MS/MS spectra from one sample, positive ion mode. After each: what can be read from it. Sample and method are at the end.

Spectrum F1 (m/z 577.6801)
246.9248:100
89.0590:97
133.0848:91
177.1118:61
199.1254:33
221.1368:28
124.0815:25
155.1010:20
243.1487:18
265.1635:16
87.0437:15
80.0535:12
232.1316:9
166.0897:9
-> By mass alone: 89.0590 C4H9O2+, 87.0437 C4H7O2+. Possible markers: 89.0590 (polyethylene glycol unit). tR 4.1 min.

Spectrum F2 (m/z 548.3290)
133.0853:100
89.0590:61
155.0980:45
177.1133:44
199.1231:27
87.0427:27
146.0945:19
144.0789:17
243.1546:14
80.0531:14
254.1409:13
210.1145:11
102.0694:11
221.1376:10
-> By mass alone: 89.0590 C4H9O2+. Possible markers: 89.0590 (polyethylene glycol unit). tR 4.0 min.

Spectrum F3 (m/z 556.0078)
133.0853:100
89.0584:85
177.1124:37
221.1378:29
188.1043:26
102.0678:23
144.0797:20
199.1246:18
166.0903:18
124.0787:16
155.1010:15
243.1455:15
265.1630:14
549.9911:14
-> By mass alone: 144.0797 C10H10N+. tR 4.0 min.

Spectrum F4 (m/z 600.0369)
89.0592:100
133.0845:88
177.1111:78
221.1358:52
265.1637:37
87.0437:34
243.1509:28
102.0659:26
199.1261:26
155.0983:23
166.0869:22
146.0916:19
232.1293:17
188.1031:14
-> By mass alone: 166.0869 C9H12NO2+, 146.0916 C5H12N3O2+, 89.0592 C4H9O2+, 87.0437 C4H7O2+. Possible markers: 89.0592 (polyethylene glycol unit). tR 4.1 min.

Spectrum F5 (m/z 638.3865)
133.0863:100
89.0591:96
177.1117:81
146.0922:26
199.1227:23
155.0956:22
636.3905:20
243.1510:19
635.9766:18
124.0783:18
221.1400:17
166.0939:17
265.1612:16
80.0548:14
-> By mass alone: 133.0863 C6H13O3+, 89.0591 C4H9O2+. Possible markers: 133.0863 (polyethylene glycol unit), 89.0591 (polyethylene glycol unit). tR 4.1 min.

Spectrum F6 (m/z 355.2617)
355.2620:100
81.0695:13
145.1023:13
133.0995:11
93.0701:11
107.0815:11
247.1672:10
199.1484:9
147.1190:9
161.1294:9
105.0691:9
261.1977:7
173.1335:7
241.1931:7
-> Tentative composition C24H35O2+. tR 4.2 min.

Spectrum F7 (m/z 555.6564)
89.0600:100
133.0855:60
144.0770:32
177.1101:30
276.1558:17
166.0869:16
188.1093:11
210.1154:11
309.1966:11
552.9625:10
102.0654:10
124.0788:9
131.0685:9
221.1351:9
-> By mass alone: 166.0869 C9H12NO2+, 102.0654 C3H8N3O+, 89.0600 C4H9O2+. Possible markers: 89.0600 (polyethylene glycol unit). tR 4.0 min.

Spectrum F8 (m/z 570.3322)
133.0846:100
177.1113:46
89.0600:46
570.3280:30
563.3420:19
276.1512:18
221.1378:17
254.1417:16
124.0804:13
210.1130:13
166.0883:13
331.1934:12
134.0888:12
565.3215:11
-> By mass alone: 89.0600 C4H9O2+. Possible markers: 89.0600 (polyethylene glycol unit). tR 4.0 min.

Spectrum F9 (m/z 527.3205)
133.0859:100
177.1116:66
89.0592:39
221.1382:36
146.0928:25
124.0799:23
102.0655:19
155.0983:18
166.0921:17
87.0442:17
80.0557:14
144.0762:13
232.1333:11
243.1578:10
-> Tentative composition C28H47O9+. A better scan would help confirm this. Estimated probability 0.68. tR 4.2 min.
Peak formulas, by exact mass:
- 87.0442 = C4H7O2+
- 89.0592 = C4H9O2+
- 133.0859 = C6H13O3+
- 221.1382 = C10H21O5+
- 243.1578 = C13H23O4+

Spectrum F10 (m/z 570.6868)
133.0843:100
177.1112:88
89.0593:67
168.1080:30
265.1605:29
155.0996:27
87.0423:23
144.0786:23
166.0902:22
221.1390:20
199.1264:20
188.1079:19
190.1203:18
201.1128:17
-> By mass alone: 89.0593 C4H9O2+. Possible markers: 89.0593 (polyethylene glycol unit). tR 4.1 min.

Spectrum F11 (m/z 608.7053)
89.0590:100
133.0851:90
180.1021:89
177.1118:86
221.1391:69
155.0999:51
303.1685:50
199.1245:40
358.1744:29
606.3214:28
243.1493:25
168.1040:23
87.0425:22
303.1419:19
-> By mass alone: 89.0590 C4H9O2+. Possible markers: 89.0590 (polyethylene glycol unit). tR 4.1 min.

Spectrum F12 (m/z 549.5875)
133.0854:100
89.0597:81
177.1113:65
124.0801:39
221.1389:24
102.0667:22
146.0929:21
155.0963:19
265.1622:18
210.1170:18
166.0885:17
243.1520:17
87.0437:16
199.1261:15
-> By mass alone: 89.0597 C4H9O2+, 87.0437 C4H7O2+. Possible markers: 89.0597 (polyethylene glycol unit). tR 4.2 min.

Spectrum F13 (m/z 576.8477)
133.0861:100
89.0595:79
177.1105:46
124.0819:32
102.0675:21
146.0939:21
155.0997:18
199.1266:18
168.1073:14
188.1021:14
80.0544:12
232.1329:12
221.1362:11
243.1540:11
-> By mass alone: 133.0861 C6H13O3+, 89.0595 C4H9O2+. Possible markers: 133.0861 (polyethylene glycol unit), 89.0595 (polyethylene glycol unit). tR 4.3 min.

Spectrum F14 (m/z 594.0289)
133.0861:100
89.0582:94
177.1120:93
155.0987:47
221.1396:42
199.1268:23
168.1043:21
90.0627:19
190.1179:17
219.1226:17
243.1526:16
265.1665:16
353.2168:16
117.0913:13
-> By mass alone: 133.0861 C6H13O3+, 117.0913 C6H13O2+. Possible markers: 133.0861 (polyethylene glycol unit). tR 4.1 min.

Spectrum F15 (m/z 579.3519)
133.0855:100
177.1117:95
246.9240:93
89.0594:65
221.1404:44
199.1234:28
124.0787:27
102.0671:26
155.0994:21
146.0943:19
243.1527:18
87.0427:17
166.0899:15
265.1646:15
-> Tentative composition C32H51O9+. A better scan would help confirm this. Estimated probability 0.81. tR 4.1 min.
Peak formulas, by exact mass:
- 265.1646 = C12H25O6+

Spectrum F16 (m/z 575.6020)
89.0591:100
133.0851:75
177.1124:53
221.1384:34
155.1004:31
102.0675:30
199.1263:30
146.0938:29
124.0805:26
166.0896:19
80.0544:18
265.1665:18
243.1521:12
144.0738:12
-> By mass alone: 89.0591 C4H9O2+. Possible markers: 89.0591 (polyethylene glycol unit). tR 4.3 min.

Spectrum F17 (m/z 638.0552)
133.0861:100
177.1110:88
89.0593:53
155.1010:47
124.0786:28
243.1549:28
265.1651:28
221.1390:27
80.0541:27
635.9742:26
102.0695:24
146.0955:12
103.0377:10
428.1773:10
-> By mass alone: 146.0955 C10H12N+, 133.0861 C6H13O3+, 89.0593 C4H9O2+. Possible markers: 133.0861 (polyethylene glycol unit), 89.0593 (polyethylene glycol unit). tR 4.1 min.

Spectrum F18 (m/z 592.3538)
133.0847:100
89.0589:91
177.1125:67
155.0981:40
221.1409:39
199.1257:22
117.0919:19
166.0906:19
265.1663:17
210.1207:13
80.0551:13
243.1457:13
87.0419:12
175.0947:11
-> By mass alone: 89.0589 C4H9O2+. Possible markers: 89.0589 (polyethylene glycol unit). tR 4.1 min.

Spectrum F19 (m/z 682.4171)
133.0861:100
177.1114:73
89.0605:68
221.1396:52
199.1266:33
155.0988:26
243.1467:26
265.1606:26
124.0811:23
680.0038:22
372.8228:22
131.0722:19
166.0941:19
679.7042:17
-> By mass alone: 133.0861 C6H13O3+, 89.0605 C4H9O2+. Possible markers: 133.0861 (polyethylene glycol unit), 89.0605 (polyethylene glycol unit). tR 4.2 min.

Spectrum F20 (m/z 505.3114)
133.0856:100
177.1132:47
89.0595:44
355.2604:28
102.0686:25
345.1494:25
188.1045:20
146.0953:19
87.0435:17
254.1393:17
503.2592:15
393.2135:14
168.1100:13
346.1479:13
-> By mass alone: 146.0953 C10H12N+, 89.0595 C4H9O2+, 87.0435 C4H7O2+. Possible markers: 89.0595 (polyethylene glycol unit). tR 4.2 min.

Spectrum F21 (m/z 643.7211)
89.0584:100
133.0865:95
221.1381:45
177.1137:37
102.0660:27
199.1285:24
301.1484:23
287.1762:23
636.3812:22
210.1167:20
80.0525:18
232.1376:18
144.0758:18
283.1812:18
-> By mass alone: 144.0758 C5H10N3O2+, 133.0865 C6H13O3+. Possible markers: 133.0865 (polyethylene glycol unit). tR 4.1 min.

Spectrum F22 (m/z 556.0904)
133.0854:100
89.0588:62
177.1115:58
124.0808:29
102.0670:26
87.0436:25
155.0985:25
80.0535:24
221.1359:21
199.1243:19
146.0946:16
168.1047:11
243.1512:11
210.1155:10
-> By mass alone: 89.0588 C4H9O2+, 87.0436 C4H7O2+. Possible markers: 89.0588 (polyethylene glycol unit). tR 4.2 min.

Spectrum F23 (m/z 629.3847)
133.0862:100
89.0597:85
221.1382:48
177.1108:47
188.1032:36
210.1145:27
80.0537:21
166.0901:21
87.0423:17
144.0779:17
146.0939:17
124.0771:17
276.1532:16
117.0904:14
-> By mass alone: 133.0862 C6H13O3+, 89.0597 C4H9O2+. Possible markers: 133.0862 (polyethylene glycol unit), 89.0597 (polyethylene glycol unit). tR 4.1 min.

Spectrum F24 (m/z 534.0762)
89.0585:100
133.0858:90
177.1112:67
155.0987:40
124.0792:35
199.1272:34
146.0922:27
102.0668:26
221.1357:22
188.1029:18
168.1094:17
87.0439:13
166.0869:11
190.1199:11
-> By mass alone: 166.0869 C9H12NO2+, 87.0439 C4H7O2+. tR 4.2 min.

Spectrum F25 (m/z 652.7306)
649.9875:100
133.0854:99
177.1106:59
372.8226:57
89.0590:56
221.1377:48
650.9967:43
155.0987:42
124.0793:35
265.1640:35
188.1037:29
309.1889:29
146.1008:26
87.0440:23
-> By mass alone: 89.0590 C4H9O2+, 87.0440 C4H7O2+. Possible markers: 89.0590 (polyethylene glycol unit). tR 4.2 min.

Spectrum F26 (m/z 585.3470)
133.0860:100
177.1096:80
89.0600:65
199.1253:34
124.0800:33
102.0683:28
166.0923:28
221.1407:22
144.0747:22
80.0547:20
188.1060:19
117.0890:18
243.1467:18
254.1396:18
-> Tentative composition C27H53O13+. A better scan would help confirm this. Some main peaks are unassigned, so the spectrum may be mixed. tR 4.1 min.

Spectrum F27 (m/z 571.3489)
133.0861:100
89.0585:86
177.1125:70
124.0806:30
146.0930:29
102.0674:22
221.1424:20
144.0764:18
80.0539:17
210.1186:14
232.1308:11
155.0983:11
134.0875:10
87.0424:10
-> Tentative composition C30H51O10+. A better scan would help confirm this. Estimated probability 0.80. tR 4.3 min.
Possible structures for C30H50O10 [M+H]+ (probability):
- CC(CCC(=O)O)C1CCC2C3C(O)CC4CC(OC5OC(CO)C(O)C(O)C5O)CCC4(C)C3CC(O)C12C (0.11)
- CC(CCC(=O)O)C1CCC2C3C(O)C(O)C4CC(OC5OC(CO)C(O)C(O)C5O)CCC4(C)C3CCC12C (0.03)
- something else (0.86)
Peak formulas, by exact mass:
- 133.0861 = C6H13O3+

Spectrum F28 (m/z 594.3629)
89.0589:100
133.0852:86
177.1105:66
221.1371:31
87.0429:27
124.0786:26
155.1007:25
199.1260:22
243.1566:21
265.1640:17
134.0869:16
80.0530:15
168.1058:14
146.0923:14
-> By mass alone: 89.0589 C4H9O2+, 87.0429 C4H7O2+. Possible markers: 89.0589 (polyethylene glycol unit). tR 4.1 min.

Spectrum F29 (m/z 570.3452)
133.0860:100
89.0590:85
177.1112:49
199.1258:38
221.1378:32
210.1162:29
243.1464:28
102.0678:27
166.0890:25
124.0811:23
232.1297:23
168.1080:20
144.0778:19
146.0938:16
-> By mass alone: 133.0860 C6H13O3+, 89.0590 C4H9O2+. Possible markers: 133.0860 (polyethylene glycol unit), 89.0590 (polyethylene glycol unit). tR 4.0 min.

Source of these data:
Source: Homo sapiens
MS platform: maXis impact HD
Method: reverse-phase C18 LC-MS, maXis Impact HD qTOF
Extract: 90% ethanol-water
Material: stool (fecal swab)
Dataset: American Gut Phase 1 - Metabolomics
Keywords: human, stool, fecal, metabolome
